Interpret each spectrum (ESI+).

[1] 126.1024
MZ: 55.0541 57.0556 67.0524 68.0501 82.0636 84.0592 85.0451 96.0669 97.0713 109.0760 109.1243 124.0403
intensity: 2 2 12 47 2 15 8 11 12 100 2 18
assignment: - - - [C4H6N+] - - - - - [C6H9N2+] - -
Identity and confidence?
[M+H]+ of C6H11N3; a weak lead is 1-Methylhistamine, Cn1cnc(CCN)c1 or something close to it. Likely class: Organonitrogen compounds. A better scan would help confirm this. RT = 32.3 min.
Candidates for C6H11N3 [M+H]+, with the chance of each: 1-Methylhistamine, Cn1cnc(CCN)c1, p=0.35 | 4-Methylhistamine, Cc1[nH]cnc1CCN, p=0.09 | 2-(2-methyl-1H-imidazol-5-yl)ethanamine, Cc1ncc(CCN)[nH]1, p=0.05 | not listed, p=0.51

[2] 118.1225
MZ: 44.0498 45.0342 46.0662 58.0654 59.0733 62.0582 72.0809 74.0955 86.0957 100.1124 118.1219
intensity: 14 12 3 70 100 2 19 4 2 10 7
assignment: [C2H6N+] [C2H5O+] - [C3H8N+] - - [C4H10N+] - - [C6H14N+] [precursor]
Best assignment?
[M+H]+ of C6H15NO, probably N,N-Diethylethanolamine, CCN(CC)CCO. Likely class: Organonitrogen compounds. RT = 32.5 min.
Candidates for C6H15NO [M+H]+, with the chance of each: N,N-Diethylethanolamine, CCN(CC)CCO, p=0.80 | not listed, p=0.20

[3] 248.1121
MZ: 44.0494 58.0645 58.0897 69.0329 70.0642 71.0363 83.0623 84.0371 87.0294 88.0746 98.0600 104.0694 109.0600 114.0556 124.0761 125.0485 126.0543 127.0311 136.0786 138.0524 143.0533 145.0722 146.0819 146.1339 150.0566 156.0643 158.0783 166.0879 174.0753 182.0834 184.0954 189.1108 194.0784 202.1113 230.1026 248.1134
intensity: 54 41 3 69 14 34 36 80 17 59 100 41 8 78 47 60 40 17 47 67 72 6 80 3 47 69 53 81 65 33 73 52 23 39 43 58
assignment: [C2H6N+] [C3H8N+] - [C4H5O+] [C4H8N+] - - - - [C4H10NO+] [C5H8NO+] - - [C5H8NO2+] [C7H10NO+] - [C6H8NO2+] - - - - - [C6H12NO3+] - - - - - [C7H12NO4+] - - [C9H17O4+] - - [C10H16NO5+] [precursor]
Identity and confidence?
C10H18NO6+; most likely C10H17NO6 as [M+H]+. No structure assigned. A better scan would help confirm this. RT = 32.7 min.
Candidates for C10H17NO6 [M+H]+, with the chance of each: Linamarin, CC(C)(C#N)OC1OC(CO)C(O)C(O)C1O, p=0.23 | 4-(2,3,4,5-tetrahydroxypentyl)piperidine-2,6-dione, O=C1CC(CC(O)C(O)C(O)CO)CC(=O)N1, p=0.04 | not listed, p=0.73

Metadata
Species: Homo sapiens
MS platform: 6545 Q-TOF LC/MS
Dose: 8 uL injection
Dataset: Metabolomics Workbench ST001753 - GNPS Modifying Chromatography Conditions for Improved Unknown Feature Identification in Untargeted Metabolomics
